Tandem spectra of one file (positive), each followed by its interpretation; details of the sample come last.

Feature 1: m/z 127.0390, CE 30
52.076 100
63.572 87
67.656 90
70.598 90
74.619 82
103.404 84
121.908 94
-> Ion formula probably C6H7O3+. A better scan would help confirm this. Much of the strong signal is not assigned to this ion. Observed at 124 s.

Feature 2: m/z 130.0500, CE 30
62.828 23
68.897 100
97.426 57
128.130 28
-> Ion formula probably C5H8NO3+. A better scan would help confirm this. Much of the strong signal is not assigned to this ion. Observed at 124 s.

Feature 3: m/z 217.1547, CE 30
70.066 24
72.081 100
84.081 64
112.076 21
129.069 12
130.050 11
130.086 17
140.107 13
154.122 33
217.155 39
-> Tentatively Ornithine-C5:0, CCCCC(=O)NC(CCCN)C(=O)O or a related isomer (C10H20N2O3, [M+H]+). Likely class: Carboxylic acids and derivatives. Confidence 0.56. Observed at 122 s.
Peaks:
70.066 C4H8N+
72.081 C4H10N+
84.081 C5H10N+
112.076 C6H10NO+
130.050 C5H8NO3+ loss of C5H13N
130.086 C6H12NO2+ loss of C4H9NO
140.107 C8H14NO+ loss of C2H7NO2
154.122 C9H16NO+ loss of CH5NO2
217.155 precursor
Ranked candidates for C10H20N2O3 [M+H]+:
Lys-C4:0, CCCC(=O)NC(CCCCN)C(=O)O 6%
Ornithine-C5:0, CCCCC(=O)NC(CCCN)C(=O)O 6%
other 88%

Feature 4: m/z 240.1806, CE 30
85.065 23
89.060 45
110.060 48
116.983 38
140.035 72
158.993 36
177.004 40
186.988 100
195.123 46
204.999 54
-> Composition C10H26NO5+; not identified further. A better scan would help confirm this. The spectrum may be mixed. Observed at 121 s.

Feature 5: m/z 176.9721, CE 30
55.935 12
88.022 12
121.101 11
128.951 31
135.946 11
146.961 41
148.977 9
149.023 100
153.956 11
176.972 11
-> Reads as inorganic or metal-containing ion. Confidence 0.80. Observed at 122 s.

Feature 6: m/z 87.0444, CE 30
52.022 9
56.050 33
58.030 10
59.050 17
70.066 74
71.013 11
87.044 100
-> Neutral losses: CO to 59.050. Fragments with one fitting formula: 71.013 C3H3O2+, 59.050 C3H7O+. Formula: undetermined. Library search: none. Observed at 122 s.

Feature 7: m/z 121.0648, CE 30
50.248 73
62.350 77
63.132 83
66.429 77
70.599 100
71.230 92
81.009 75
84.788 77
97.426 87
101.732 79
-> Composition C8H9O+; not identified further. May be an in-source fragment. Much of the strong signal is not assigned to this ion. The spectrum may be mixed. Observed at 123 s.

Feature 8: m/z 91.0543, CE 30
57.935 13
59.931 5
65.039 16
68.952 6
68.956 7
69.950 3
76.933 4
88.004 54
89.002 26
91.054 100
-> Ion formula probably C7H7+. A better scan would help confirm this. The spectrum may be mixed. Observed at 121 s.

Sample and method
Acquired on: Thermo Scientific Q Exactive Plus
